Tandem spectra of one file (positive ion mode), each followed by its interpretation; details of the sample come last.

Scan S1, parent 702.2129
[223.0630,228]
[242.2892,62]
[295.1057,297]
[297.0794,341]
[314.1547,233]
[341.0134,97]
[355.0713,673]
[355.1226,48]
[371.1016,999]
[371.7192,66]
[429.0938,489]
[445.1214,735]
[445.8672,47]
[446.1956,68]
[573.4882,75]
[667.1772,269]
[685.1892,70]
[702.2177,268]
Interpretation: Reads as siloxane background ion. (p = 0.95). Retention time: 6.5 min.

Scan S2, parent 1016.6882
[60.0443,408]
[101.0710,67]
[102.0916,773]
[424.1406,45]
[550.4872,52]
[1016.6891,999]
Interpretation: Low-mass fragments fit 102.0916 C5H12NO+, 101.0710 C4H9N2O+, 60.0443 C2H6NO+. Retention time: 6.5 min.

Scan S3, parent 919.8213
[121.0643,267] (C8H9O+)
[138.0909,416] (C8H12NO+)
[460.4153,999] (C30H54NO2+)
[461.4215,53]
Interpretation: Ion formula probably C60H107N2O4+. (p = 0.87). Retention time: 6.6 min.

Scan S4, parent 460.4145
[121.0632,50] (C8H9O+)
[138.0907,158] (C8H12NO+)
[457.8937,8]
[458.3951,16]
[460.4151,999] (C30H54NO2+ precursor)
Interpretation: [M+H]+ of C30H53NO2; a weak lead is N-Docosanoyltyramine, CCCCCCCCCCCCCCCCCCCCCC(=O)NCCc1ccc(O)cc1 or something close to it. (p = 0.60). Retention time: 6.7 min.
Chance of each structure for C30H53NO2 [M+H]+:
  0.60 N-Docosanoyltyramine, CCCCCCCCCCCCCCCCCCCCCC(=O)NCCc1ccc(O)cc1
  0.40 none of these

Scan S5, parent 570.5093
[60.0435,322] (C2H6NO+)
[81.0685,137] (C6H9+)
[135.1174,64] (C10H15+)
[262.2527,101] (C18H32N+)
[272.2598,141]
[273.2451,41]
[280.2612,97] (C18H34NO+)
[298.2741,73] (C18H36NO2+)
[314.2682,51] (C18H36NO3+)
[316.2875,56]
[516.4784,60] (C34H62NO2+ (loss of 3 H2O))
[517.4681,46]
[534.4875,236] (C34H64NO3+ (loss of 2 H2O))
[552.4985,999] (C34H66NO4+ (loss of H2O))
[553.5046,142]
[570.5071,178] (C34H68NO5+ precursor)
Interpretation: C34H68NO5+; most likely C34H67NO5 as [M+H]+. No structure assigned. (p = 0.93). Retention time: 6.7 min.

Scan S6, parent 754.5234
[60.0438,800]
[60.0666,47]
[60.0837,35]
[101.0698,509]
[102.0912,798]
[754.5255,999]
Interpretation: Low-mass fragments fit 101.0698 C4H9N2O+, 60.0438 C2H6NO+. Retention time: 6.7 min.

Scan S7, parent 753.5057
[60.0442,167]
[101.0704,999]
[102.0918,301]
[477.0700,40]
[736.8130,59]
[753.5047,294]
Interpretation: Low-mass fragments fit 102.0918 C5H12NO+, 101.0704 C4H9N2O+, 60.0442 C2H6NO+. Retention time: 6.7 min.

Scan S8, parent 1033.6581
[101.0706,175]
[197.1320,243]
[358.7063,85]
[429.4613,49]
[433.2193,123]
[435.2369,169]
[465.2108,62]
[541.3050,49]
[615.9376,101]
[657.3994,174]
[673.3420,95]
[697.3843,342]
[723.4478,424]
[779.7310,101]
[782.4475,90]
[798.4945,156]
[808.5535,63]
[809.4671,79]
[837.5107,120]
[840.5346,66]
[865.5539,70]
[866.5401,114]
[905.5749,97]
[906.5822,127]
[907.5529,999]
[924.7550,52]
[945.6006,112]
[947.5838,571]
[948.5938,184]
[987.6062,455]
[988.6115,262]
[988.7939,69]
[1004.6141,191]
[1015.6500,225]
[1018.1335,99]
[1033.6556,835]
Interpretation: Mass differences fit H2O to 1015.6500. Low-mass fragments fit 101.0706 C4H9N2O+. Retention time: 6.8 min.

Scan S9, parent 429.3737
[43.0537,385] (C3H7+)
[55.0546,150] (C4H7+)
[57.0697,827] (C4H9+)
[67.0537,212] (C5H7+)
[85.0987,44]
[107.0847,126] (C8H11+)
[121.1015,141] (C9H13+)
[135.1135,179]
[137.0964,181] (C9H13O+)
[145.0621,44]
[146.8660,62]
[149.0957,300] (C10H13O+)
[165.0909,999] (C10H13O2+)
[176.0811,51]
[177.0911,356] (C11H13O2+)
[190.1005,80]
[191.1094,180]
[203.1078,103]
[205.1231,73] (C13H17O2+)
[232.1423,219]
[233.1512,40] (C15H21O2+)
[401.3802,57]
[429.3688,114] (C29H49O2+ precursor)
Interpretation: Ion formula probably C29H49O2+. Class: Prenol lipids. (p = 0.55). Retention time: 6.9 min.
Chance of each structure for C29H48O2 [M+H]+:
  0.30 Cc1c(C)c2c(c(C)c1O)CCC(C)(C=CCC(C)CCCC(C)CCCC(C)C)O2
  0.03 C=C(C)C(CCC(C)CCCC(C)C)CCC1(C)CCc2c(C)c(O)c(C)c(C)c2O1
  0.67 none of these

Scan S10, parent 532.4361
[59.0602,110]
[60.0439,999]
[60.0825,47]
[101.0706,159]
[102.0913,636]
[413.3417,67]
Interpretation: Low-mass fragments fit 101.0706 C4H9N2O+, 60.0439 C2H6NO+, 59.0602 C2H7N2+. Retention time: 7.0 min.

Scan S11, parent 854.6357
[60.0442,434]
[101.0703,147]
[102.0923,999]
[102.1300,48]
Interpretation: Low-mass fragments fit 101.0703 C4H9N2O+, 60.0442 C2H6NO+. Retention time: 7.0 min.

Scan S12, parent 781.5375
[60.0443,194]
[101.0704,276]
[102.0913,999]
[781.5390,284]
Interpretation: Low-mass fragments fit 101.0704 C4H9N2O+, 60.0443 C2H6NO+. Retention time: 7.1 min.

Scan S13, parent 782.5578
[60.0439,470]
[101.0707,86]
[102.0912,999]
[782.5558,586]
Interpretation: Low-mass fragments fit 101.0707 C4H9N2O+, 60.0439 C2H6NO+. Retention time: 7.1 min.

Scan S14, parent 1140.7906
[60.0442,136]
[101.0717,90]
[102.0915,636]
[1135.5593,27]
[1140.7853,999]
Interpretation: Low-mass fragments fit 101.0717 C4H9N2O+, 60.0442 C2H6NO+. Retention time: 7.1 min.

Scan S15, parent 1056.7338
[91.0526,127]
[105.0675,269]
[117.0694,258] (C9H9+)
[117.0912,45] (C6H13O2+)
[175.1104,209] (C12H15O+)
[185.1319,259] (C14H17+)
[235.2015,104]
[275.2045,380]
[278.2196,148]
[305.9629,71]
[307.2233,63]
[350.1253,80]
[400.8672,72]
[405.2665,152] (C27H35NO2+•)
[409.2064,202] (C18H33O10+)
[419.2416,63] (C24H35O6+)
[421.2563,243] (C24H37O6+)
[423.2750,436] (C24H39O6+)
[437.2519,227] (C24H37O7+)
[517.3457,77] (C38H45O+)
[517.3842,45]
[528.8998,53]
[541.3716,65]
[542.5124,47]
[581.4265,335] (C30H61O10+)
[583.4294,194]
[583.4607,80] (C37H61NO4+•)
[673.4283,79] (C39H61O9+)
[715.5068,81]
[737.8464,79]
[742.2364,127]
[831.6114,44]
[1039.2609,46]
[1039.6952,97]
[1050.2717,81]
[1056.7368,999] (C61H102NO13+ precursor)
Interpretation: Tentatively the lipid Hex2Cer 49:9;O2 (C61H101NO13, [M+H]+). (p = 0.58). Retention time: 7.2 min.

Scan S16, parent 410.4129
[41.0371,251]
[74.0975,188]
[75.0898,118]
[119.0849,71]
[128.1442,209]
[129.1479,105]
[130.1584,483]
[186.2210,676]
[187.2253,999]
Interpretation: Low-mass fragments fit 130.1584 C8H20N+, 119.0849 C9H11+. Retention time: 7.3 min.

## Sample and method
Source: Thapsia garganica
Preparation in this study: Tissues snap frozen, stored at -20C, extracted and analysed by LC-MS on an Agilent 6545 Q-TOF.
Data set: Thapsia Chemical Defense
